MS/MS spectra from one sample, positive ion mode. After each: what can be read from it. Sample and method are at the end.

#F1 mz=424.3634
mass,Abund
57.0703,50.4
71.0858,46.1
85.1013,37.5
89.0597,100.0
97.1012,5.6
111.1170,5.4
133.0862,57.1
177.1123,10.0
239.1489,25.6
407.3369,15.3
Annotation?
Tentatively Laureth-5, CCCCCCCCCCCCOCCOCCOCCOCCOCCO or a related isomer (C22H46O6, [M+NH4]+). Likely class: Organooxygen compounds. (p = 0.69). Eluted at 5.7 min.
Possible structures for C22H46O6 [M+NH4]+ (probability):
- Laureth-5, CCCCCCCCCCCCOCCOCCOCCOCCOCCO 69%
- CCCCCC(C)CCCCCOCCOCCOCCOCCOCCO 7%
- CCCCCCCCC(C)CCOCCOCCOCCOCCOCCO 6%
- CCCCCCC(C)CCCCOCCOCCOCCOCCOCCO 3%
- not listed 15%
Annotated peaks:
- m/z 57.0703 C4H9+
- m/z 71.0858 C5H11+
- m/z 85.1013 C6H13+
- m/z 97.1012 C7H13+
- m/z 111.1170 C8H15+
- m/z 239.1489 C10H23O6+ (C12H27N lost)
- m/z 407.3369 C22H47O6+ (NH3 lost)

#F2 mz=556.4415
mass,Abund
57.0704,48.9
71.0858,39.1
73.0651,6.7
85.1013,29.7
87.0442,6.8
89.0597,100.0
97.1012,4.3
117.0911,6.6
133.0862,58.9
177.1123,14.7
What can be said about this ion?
Likely Octaethylene glycol monododecyl ether, CCCCCCCCCCCCOCCOCCOCCOCCOCCOCCOCCOCCO or a close isomer (C28H58O9, [M+NH4]+). Likely class: Organooxygen compounds. (p = 0.74). Eluted at 5.7 min.
Possible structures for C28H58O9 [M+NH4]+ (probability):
- Octaethylene glycol monododecyl ether, CCCCCCCCCCCCOCCOCCOCCOCCOCCOCCOCCOCCO 74%
- not listed 26%
Annotated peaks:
- m/z 57.0704 C4H9+
- m/z 71.0858 C5H11+
- m/z 73.0651 C4H9O+
- m/z 85.1013 C6H13+
- m/z 87.0442 C4H7O2+
- m/z 89.0597 C4H9O2+
- m/z 97.1012 C7H13+
- m/z 117.0911 C6H13O2+
- m/z 133.0862 C6H13O3+
- m/z 177.1123 C8H17O4+

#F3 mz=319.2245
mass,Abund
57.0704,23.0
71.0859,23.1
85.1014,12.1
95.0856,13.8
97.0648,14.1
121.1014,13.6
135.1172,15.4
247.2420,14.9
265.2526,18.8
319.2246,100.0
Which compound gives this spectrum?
Tentative composition C18H32NaO3+. (p = 0.50). Eluted at 6.0 min.
Annotated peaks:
- m/z 57.0704 C4H9+
- m/z 71.0859 C5H11+
- m/z 85.1014 C6H13+
- m/z 95.0856 C7H11+
- m/z 97.0648 C6H9O+
- m/z 121.1014 C9H13+ (C9H19NaO3 lost)
- m/z 135.1172 C10H15+ (C8H17NaO3 lost)
- m/z 319.2246 precursor

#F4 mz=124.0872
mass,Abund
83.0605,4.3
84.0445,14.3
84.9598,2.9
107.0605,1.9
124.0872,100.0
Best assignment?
Tentative composition C6H10N3+. Eluted at 6.1 min.

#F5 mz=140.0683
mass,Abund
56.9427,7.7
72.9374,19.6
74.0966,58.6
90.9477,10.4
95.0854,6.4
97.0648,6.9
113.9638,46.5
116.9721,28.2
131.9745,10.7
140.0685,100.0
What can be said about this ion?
Not annotated. Eluted at 5.9 min.

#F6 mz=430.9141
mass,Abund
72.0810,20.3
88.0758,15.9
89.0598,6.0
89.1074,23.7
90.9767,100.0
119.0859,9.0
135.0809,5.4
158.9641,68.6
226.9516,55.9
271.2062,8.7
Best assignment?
Probably not a sample metabolite as such: salt cluster ion, C6H6O12Na7+. (p = 0.84). Eluted at 5.7 min.

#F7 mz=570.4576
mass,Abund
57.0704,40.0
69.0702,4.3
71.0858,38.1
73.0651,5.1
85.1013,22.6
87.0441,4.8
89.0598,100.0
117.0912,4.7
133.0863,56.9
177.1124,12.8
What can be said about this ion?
Tentatively CCCCCCCCCCCCCOCCOCCOCCOCCOCCOCCOCCOCCO or a related isomer (C29H60O9, [M+NH4]+). Likely class: Organooxygen compounds. (p = 0.52). Eluted at 6.1 min.
Possible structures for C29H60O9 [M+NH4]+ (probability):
- CCCCCCCCCCCCCOCCOCCOCCOCCOCCOCCOCCOCCO 41%
- CC(C)CCCCCCCCCCOCCOCCOCCOCCOCCOCCOCCOCCO 10%
- not listed 49%
Annotated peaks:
- m/z 57.0704 C4H9+
- m/z 69.0702 C5H9+
- m/z 71.0858 C5H11+
- m/z 73.0651 C4H9O+
- m/z 85.1013 C6H13+
- m/z 87.0441 C4H7O2+
- m/z 89.0598 C4H9O2+
- m/z 117.0912 C6H13O2+
- m/z 133.0863 C6H13O3+
- m/z 177.1124 C8H17O4+

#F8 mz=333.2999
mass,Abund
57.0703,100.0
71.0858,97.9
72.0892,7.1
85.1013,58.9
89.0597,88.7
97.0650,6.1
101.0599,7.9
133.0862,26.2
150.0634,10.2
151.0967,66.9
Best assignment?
Tentatively 2-[2-(2-tridecoxyethoxy)ethoxy]ethanol, CCCCCCCCCCCCCOCCOCCOCCO or a related isomer (C19H40O4, [M+H]+). (p = 0.64). Eluted at 6.1 min.
Possible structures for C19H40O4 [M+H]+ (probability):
- 2-[2-(2-tridecoxyethoxy)ethoxy]ethanol, CCCCCCCCCCCCCOCCOCCOCCO 64%
- 2-[2-[2-(11-methyldodecoxy)ethoxy]ethoxy]ethanol, CC(C)CCCCCCCCCCOCCOCCOCCO 4%
- not listed 32%
Annotated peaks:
- m/z 57.0703 C4H9+
- m/z 71.0858 C5H11+
- m/z 85.1013 C6H13+
- m/z 97.0650 C6H9O+
- m/z 101.0599 C5H9O2+
- m/z 151.0967 C6H15O4+ (C13H26 lost)

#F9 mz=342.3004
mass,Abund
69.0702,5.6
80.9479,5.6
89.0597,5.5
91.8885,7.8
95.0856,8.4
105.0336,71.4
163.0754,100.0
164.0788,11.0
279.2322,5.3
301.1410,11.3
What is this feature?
Tentative composition C20H40NO3+. Eluted at 5.9 min.

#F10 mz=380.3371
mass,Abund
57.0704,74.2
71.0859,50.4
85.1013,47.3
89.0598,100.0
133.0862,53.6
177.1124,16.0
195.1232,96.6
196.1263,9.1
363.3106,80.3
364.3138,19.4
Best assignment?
Likely 3,6,9,12-Tetraoxatetracosan-1-ol, CCCCCCCCCCCCOCCOCCOCCOCCO or a close isomer (C20H42O5, [M+NH4]+). (p = 0.78). Eluted at 5.8 min.
Possible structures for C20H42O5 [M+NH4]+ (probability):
- 3,6,9,12-Tetraoxatetracosan-1-ol, CCCCCCCCCCCCOCCOCCOCCOCCO 78%
- 2-[2-[2-[2-(3-methylundecoxy)ethoxy]ethoxy]ethoxy]ethanol, CCCCCCCCC(C)CCOCCOCCOCCOCCO 3%
- not listed 19%
Annotated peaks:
- m/z 57.0704 C4H9+
- m/z 71.0859 C5H11+
- m/z 85.1013 C6H13+
- m/z 195.1232 C8H19O5+ (C12H27N lost)
- m/z 363.3106 C20H43O5+ (NH3 lost)

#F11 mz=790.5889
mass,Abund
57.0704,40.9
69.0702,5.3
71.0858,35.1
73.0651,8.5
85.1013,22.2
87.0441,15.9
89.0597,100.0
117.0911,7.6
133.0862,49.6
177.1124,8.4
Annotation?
Ion C39H84NO14+, likely [M+NH4]+ of C39H80O14; structure open. (p = 0.90). Eluted at 6.0 min.
Possible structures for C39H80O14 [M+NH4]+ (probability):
- CCCCCCCCCCCCCOCCOCCOCCOCCOCCOCCOCCOCCOCCOCCOCCOCCOCCO 26%
- CC(C)CCCCCCCCCCOCCOCCOCCOCCOCCOCCOCCOCCOCCOCCOCCOCCOCCO 5%
- not listed 69%
Annotated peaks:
- m/z 57.0704 C4H9+
- m/z 69.0702 C5H9+
- m/z 71.0858 C5H11+
- m/z 73.0651 C4H9O+
- m/z 85.1013 C6H13+
- m/z 87.0441 C4H7O2+
- m/z 89.0597 C4H9O2+
- m/z 117.0911 C6H13O2+
- m/z 133.0862 C6H13O3+
- m/z 177.1124 C8H17O4+

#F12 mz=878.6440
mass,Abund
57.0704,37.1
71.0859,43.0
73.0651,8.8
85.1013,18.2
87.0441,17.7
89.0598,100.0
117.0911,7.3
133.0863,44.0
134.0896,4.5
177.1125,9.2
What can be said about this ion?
Tentatively CCCCCCCCCCCCCOCCOCCOCCOCCOCCOCCOCCOCCOCCOCCOCCOCCOCCOCCOCCO or a related isomer (C43H88O16, [M+NH4]+). (p = 0.51). Eluted at 5.8 min.
Possible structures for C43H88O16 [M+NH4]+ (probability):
- CCCCCCCCCCCCCOCCOCCOCCOCCOCCOCCOCCOCCOCCOCCOCCOCCOCCOCCOCCO 28%
- CC(C)CCCCCCCCCCOCCOCCOCCOCCOCCOCCOCCOCCOCCOCCOCCOCCOCCOCCOCCO 7%
- not listed 65%
Annotated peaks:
- m/z 57.0704 C4H9+
- m/z 71.0859 C5H11+
- m/z 73.0651 C4H9O+
- m/z 85.1013 C6H13+
- m/z 87.0441 C4H7O2+
- m/z 89.0598 C4H9O2+
- m/z 117.0911 C6H13O2+
- m/z 133.0863 C6H13O3+
- m/z 177.1125 C8H17O4+

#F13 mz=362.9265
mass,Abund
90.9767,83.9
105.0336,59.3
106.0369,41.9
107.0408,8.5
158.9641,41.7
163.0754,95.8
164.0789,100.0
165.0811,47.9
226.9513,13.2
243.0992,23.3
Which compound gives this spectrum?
Probably not a sample metabolite as such: salt cluster ion, C5H5O10Na6+. This scan alone may not settle the call. (p = 0.92). Eluted at 5.6 min.

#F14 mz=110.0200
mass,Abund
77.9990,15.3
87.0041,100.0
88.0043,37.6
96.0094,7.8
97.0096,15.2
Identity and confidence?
Probably not a sample metabolite as such: magnesium adduct ion, MgC2H4N3O+. (p = 0.91). Eluted at 5.9 min.

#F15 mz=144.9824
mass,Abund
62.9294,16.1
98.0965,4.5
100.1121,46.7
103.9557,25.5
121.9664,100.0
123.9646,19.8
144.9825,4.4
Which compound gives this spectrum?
Likely inorganic or metal-containing ion. This scan alone may not settle the call. (p = 0.78). Eluted at 6.1 min.

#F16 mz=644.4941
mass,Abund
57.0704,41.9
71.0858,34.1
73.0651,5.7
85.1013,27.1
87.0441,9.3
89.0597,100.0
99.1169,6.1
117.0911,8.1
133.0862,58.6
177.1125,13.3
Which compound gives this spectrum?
Tentatively CCCCCCCCCCCCOCCOCCOCCOCCOCCOCCOCCOCCOCCOCCO or a related isomer (C32H66O11, [M+NH4]+). (p = 0.54). Eluted at 5.6 min.
Possible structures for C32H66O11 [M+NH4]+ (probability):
- CCCCCCCCCCCCOCCOCCOCCOCCOCCOCCOCCOCCOCCOCCO 54%
- not listed 46%
Annotated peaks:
- m/z 57.0704 C4H9+
- m/z 71.0858 C5H11+
- m/z 73.0651 C4H9O+
- m/z 85.1013 C6H13+
- m/z 87.0441 C4H7O2+
- m/z 89.0597 C4H9O2+
- m/z 99.1169 C7H15+
- m/z 117.0911 C6H13O2+
- m/z 133.0862 C6H13O3+
- m/z 177.1125 C8H17O4+

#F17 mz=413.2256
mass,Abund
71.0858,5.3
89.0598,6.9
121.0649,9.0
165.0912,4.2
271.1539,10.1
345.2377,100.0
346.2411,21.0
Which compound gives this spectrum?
By mass alone: 121.0649 C8H9O+, 89.0598 C4H9O2+, 71.0858 C5H11+. Ranked ion formulas (unconfirmed): C24H33N2O2S+ (score 0.33, explains 78%). Eluted at 5.9 min.

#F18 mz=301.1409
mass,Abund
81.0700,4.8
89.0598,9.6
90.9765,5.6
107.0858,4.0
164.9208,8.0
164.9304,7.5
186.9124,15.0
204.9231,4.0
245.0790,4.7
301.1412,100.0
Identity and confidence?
Tentative composition C16H22NaO4+. This scan alone may not settle the call. Eluted at 5.8 min.

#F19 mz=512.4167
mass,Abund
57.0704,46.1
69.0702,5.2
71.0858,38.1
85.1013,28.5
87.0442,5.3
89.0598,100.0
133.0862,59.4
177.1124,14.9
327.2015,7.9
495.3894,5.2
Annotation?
Tentatively Dodecylheptaglycol, CCCCCCCCCCCCOCCOCCOCCOCCOCCOCCOCCO or a related isomer (C26H54O8, [M+NH4]+). Likely class: Organooxygen compounds. (p = 0.54). Eluted at 5.7 min.
Possible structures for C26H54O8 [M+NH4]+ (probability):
- Dodecylheptaglycol, CCCCCCCCCCCCOCCOCCOCCOCCOCCOCCOCCO 54%
- not listed 46%
Annotated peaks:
- m/z 57.0704 C4H9+
- m/z 69.0702 C5H9+
- m/z 71.0858 C5H11+
- m/z 85.1013 C6H13+
- m/z 87.0442 C4H7O2+
- m/z 89.0598 C4H9O2+
- m/z 133.0862 C6H13O3+
- m/z 177.1124 C8H17O4+
- m/z 327.2015 C14H31O8+ (C12H27N lost)
- m/z 495.3894 C26H55O8+ (NH3 lost)

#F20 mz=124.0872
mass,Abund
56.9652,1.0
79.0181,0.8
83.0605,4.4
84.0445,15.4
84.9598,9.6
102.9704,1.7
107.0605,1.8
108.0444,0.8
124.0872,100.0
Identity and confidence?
Tentative composition C6H10N3+. This spectrum alone may not be enough to confirm it. Eluted at 5.7 min.

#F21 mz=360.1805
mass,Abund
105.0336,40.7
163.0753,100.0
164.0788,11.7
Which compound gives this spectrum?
[M+NH4]+ of C20H22O5; best candidate, uncertain: Di(propylene glycol) dibenzoate, CC(COCC(C)OC(=O)c1ccccc1)OC(=O)c1ccccc1. Likely class: Benzene and substituted derivatives. (p = 0.63). Eluted at 5.6 min.
Possible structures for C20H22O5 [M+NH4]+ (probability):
- Di(propylene glycol) dibenzoate, CC(COCC(C)OC(=O)c1ccccc1)OC(=O)c1ccccc1 63%
- 2-(2-benzoyloxypropoxy)propyl benzoate, CC(COC(=O)c1ccccc1)OCC(C)OC(=O)c1ccccc1 14%
- 2-(1-benzoyloxypropan-2-yloxy)propyl benzoate, CC(COC(=O)c1ccccc1)OC(C)COC(=O)c1ccccc1 6%
- 3-(3-benzoyloxypropoxy)propyl benzoate, O=C(OCCCOCCCOC(=O)c1ccccc1)c1ccccc1 4%
- not listed 13%
Annotated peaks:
- m/z 105.0336 C7H5O+
- m/z 163.0753 C10H11O2+ (C10H15NO3 lost)

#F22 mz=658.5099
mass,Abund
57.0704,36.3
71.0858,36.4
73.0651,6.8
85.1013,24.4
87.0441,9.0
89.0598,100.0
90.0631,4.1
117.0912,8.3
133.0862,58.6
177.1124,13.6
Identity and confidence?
Tentatively C13-Alcohol-10-ethoxylate, CCCCCCCCCCCCCOCCOCCOCCOCCOCCOCCOCCOCCOCCOCCO or a related isomer (C33H68O11, [M+NH4]+). (p = 0.53). Eluted at 6.1 min.
Possible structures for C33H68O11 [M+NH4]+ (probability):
- C13-Alcohol-10-ethoxylate, CCCCCCCCCCCCCOCCOCCOCCOCCOCCOCCOCCOCCOCCOCCO 38%
- CC(C)CCCCCCCCCCOCCOCCOCCOCCOCCOCCOCCOCCOCCOCCO 4%
- not listed 58%
Annotated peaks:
- m/z 57.0704 C4H9+
- m/z 71.0858 C5H11+
- m/z 73.0651 C4H9O+
- m/z 85.1013 C6H13+
- m/z 87.0441 C4H7O2+
- m/z 89.0598 C4H9O2+
- m/z 117.0912 C6H13O2+
- m/z 133.0862 C6H13O3+
- m/z 177.1124 C8H17O4+

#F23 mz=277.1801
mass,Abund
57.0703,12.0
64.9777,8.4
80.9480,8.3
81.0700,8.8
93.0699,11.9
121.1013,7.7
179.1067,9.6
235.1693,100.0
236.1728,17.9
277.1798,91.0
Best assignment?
Tentative composition C17H25O3+. (p = 0.61). Eluted at 5.6 min.
Possible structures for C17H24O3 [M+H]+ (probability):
- (2,6-ditert-butyl-4-formylphenyl) acetate, CC(=O)Oc1c(C(C)(C)C)cc(C=O)cc1C(C)(C)C 43%
- (2,4-ditert-butyl-6-formylphenyl) acetate, CC(=O)Oc1c(C=O)cc(C(C)(C)C)cc1C(C)(C)C 5%
- not listed 52%
Annotated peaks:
- m/z 57.0703 C4H9+
- m/z 81.0700 C6H9+ (C11H16O3 lost)
- m/z 93.0699 C7H9+ (C10H16O3 lost)
- m/z 121.1013 C9H13+ (C8H12O3 lost)
- m/z 179.1067 C11H15O2+ (C6H10O lost)
- m/z 235.1693 C15H23O2+ (C2H2O lost)
- m/z 277.1798 precursor

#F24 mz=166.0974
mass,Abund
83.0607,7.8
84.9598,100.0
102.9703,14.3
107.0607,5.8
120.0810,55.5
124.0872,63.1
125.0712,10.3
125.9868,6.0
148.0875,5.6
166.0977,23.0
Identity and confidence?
Ion C8H12N3O+, likely [M+H]+ of C8H11N3O; structure open. Eluted at 6.0 min.

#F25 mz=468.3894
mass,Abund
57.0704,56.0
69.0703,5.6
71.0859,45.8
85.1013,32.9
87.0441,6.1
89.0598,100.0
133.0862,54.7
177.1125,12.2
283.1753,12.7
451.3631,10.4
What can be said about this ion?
Tentatively Hexaethylene glycol monododecyl ether, CCCCCCCCCCCCOCCOCCOCCOCCOCCOCCO or a related isomer (C24H50O7, [M+NH4]+). (p = 0.57). Eluted at 5.7 min.
Possible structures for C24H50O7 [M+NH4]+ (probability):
- Hexaethylene glycol monododecyl ether, CCCCCCCCCCCCOCCOCCOCCOCCOCCOCCO 57%
- not listed 43%
Annotated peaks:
- m/z 57.0704 C4H9+
- m/z 69.0703 C5H9+
- m/z 71.0859 C5H11+
- m/z 85.1013 C6H13+
- m/z 87.0441 C4H7O2+
- m/z 283.1753 C12H27O7+ (C12H27N lost)
- m/z 451.3631 C24H51O7+ (NH3 lost)

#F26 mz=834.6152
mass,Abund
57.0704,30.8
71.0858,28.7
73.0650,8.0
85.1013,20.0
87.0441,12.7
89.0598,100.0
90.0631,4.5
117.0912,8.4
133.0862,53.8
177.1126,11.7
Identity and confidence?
Ion C41H88NO15+, likely [M+NH4]+ of C41H84O15; structure open. (p = 0.83). Eluted at 6.0 min.
Possible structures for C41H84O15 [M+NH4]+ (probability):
- CCCCCCCCCCCCCOCCOCCOCCOCCOCCOCCOCCOCCOCCOCCOCCOCCOCCOCCO 28%
- CC(C)CCCCCCCCCCOCCOCCOCCOCCOCCOCCOCCOCCOCCOCCOCCOCCOCCOCCO 6%
- not listed 66%
Annotated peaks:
- m/z 57.0704 C4H9+
- m/z 71.0858 C5H11+
- m/z 73.0650 C4H9O+
- m/z 85.1013 C6H13+
- m/z 87.0441 C4H7O2+
- m/z 89.0598 C4H9O2+
- m/z 117.0912 C6H13O2+
- m/z 133.0862 C6H13O3+
- m/z 177.1126 C8H17O4+

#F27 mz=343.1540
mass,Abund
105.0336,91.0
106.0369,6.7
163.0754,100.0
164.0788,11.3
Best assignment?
[M+H]+ of C20H22O5; best candidate, uncertain: Di(propylene glycol) dibenzoate, CC(COCC(C)OC(=O)c1ccccc1)OC(=O)c1ccccc1. (p = 0.61). Eluted at 5.7 min.
Possible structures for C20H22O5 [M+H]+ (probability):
- Di(propylene glycol) dibenzoate, CC(COCC(C)OC(=O)c1ccccc1)OC(=O)c1ccccc1 61%
- 2-(2-benzoyloxypropoxy)propyl benzoate, CC(COC(=O)c1ccccc1)OCC(C)OC(=O)c1ccccc1 11%
- 3-(3-benzoyloxypropoxy)propyl benzoate, O=C(OCCCOCCCOC(=O)c1ccccc1)c1ccccc1 10%
- 2-(1-benzoyloxypropan-2-yloxy)propyl benzoate, CC(COC(=O)c1ccccc1)OC(C)COC(=O)c1ccccc1 9%
- not listed 9%
Annotated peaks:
- m/z 105.0336 C7H5O+
- m/z 163.0754 C10H11O2+ (C10H12O3 lost)

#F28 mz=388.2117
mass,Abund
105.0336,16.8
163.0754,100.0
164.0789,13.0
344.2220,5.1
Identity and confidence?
Tentative composition C22H30NO5+. (p = 0.90). Eluted at 5.7 min.
Annotated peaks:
- m/z 105.0336 C7H5O+
- m/z 163.0754 C10H11O2+
- m/z 344.2220 C21H30NO3+ (CO2 lost)

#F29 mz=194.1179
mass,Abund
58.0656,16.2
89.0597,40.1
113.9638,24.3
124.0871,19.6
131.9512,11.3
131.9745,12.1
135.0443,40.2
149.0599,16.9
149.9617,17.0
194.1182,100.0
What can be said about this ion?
Tentative composition C11H16NO2+. Eluted at 5.8 min.

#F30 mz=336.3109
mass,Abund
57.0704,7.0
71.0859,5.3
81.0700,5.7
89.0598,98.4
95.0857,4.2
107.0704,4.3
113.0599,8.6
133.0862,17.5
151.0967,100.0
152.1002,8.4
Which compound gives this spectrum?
Likely Triethylene Glycol Monododecyl Ether, CCCCCCCCCCCCOCCOCCOCCO or a close isomer (C18H38O4, [M+NH4]+). (p = 0.81). Eluted at 6.0 min.
Possible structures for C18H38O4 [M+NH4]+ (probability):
- Triethylene Glycol Monododecyl Ether, CCCCCCCCCCCCOCCOCCOCCO 50%
- not listed 50%
Annotated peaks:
- m/z 57.0704 C4H9+
- m/z 71.0859 C5H11+
- m/z 81.0700 C6H9+
- m/z 95.0857 C7H11+
- m/z 107.0704 C4H11O3+
- m/z 113.0599 C6H9O2+
- m/z 151.0967 C6H15O4+ (C12H27N lost)

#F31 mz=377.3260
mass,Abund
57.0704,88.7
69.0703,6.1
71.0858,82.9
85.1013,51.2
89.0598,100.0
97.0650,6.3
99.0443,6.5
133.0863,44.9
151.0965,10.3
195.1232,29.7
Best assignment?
Tentatively 2-[2-[2-(2-tridecoxyethoxy)ethoxy]ethoxy]ethanol, CCCCCCCCCCCCCOCCOCCOCCOCCO or a related isomer (C21H44O5, [M+H]+). (p = 0.57). Eluted at 6.0 min.
Possible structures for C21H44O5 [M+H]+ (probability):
- 2-[2-[2-(2-tridecoxyethoxy)ethoxy]ethoxy]ethanol, CCCCCCCCCCCCCOCCOCCOCCOCCO 57%
- not listed 43%
Annotated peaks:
- m/z 57.0704 C4H9+
- m/z 69.0703 C5H9+
- m/z 71.0858 C5H11+
- m/z 85.1013 C6H13+
- m/z 97.0650 C6H9O+
- m/z 99.0443 C5H7O2+
- m/z 151.0965 C6H15O4+
- m/z 195.1232 C8H19O5+ (C13H26 lost)

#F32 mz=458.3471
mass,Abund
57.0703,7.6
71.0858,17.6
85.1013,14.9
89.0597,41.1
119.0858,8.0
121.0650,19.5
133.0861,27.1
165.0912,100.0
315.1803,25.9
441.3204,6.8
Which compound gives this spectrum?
Tentatively CCCCCCCCCc1ccc(OCCOCCOCCOCCOCCO)cc1 or a related isomer (C25H44O6, [M+NH4]+). (p = 0.51). Eluted at 5.9 min.
Possible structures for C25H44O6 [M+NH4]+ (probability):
- CCCCCCCCCc1ccc(OCCOCCOCCOCCOCCO)cc1 16%
- CCCCCCC(C)(C)c1ccc(OCCOCCOCCOCCOCCO)cc1 13%
- not listed 71%
Annotated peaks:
- m/z 57.0703 C4H9+
- m/z 71.0858 C5H11+
- m/z 85.1013 C6H13+
- m/z 119.0858 C9H11+
- m/z 121.0650 C8H9O+
- m/z 165.0912 C10H13O2+
- m/z 315.1803 C16H27O6+ (C9H21N lost)
- m/z 441.3204 C25H45O6+ (NH3 lost)

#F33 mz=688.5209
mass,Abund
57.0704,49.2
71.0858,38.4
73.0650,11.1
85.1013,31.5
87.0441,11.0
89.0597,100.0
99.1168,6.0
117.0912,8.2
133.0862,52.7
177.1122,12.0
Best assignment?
Tentatively CCCCCCCCCCCCOCCOCCOCCOCCOCCOCCOCCOCCOCCOCCOCCO or a related isomer (C34H70O12, [M+NH4]+). (p = 0.57). Eluted at 5.7 min.
Possible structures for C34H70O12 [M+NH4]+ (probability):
- CCCCCCCCCCCCOCCOCCOCCOCCOCCOCCOCCOCCOCCOCCOCCO 57%
- not listed 43%
Annotated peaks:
- m/z 57.0704 C4H9+
- m/z 71.0858 C5H11+
- m/z 73.0650 C4H9O+
- m/z 85.1013 C6H13+
- m/z 87.0441 C4H7O2+
- m/z 89.0597 C4H9O2+
- m/z 99.1168 C7H15+
- m/z 117.0912 C6H13O2+
- m/z 133.0862 C6H13O3+
- m/z 177.1122 C8H17O4+

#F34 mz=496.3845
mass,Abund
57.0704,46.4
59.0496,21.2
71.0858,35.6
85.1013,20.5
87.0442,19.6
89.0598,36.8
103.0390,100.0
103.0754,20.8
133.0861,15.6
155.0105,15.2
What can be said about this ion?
Tentatively CCCCCCCCCCCCCOCCOCCOCCOCCOCCOCC(=O)O or a related isomer (C25H50O8, [M+NH4]+). (p = 0.58). Eluted at 6.1 min.
Possible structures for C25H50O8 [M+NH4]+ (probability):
- CCCCCCCCCCCCCOCCOCCOCCOCCOCCOCC(=O)O 58%
- not listed 42%
Annotated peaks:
- m/z 57.0704 C4H9+
- m/z 59.0496 C3H7O+
- m/z 71.0858 C5H11+
- m/z 85.1013 C6H13+
- m/z 87.0442 C4H7O2+
- m/z 89.0598 C4H9O2+
- m/z 103.0390 C4H7O3+
- m/z 103.0754 C5H11O2+
- m/z 133.0861 C6H13O3+

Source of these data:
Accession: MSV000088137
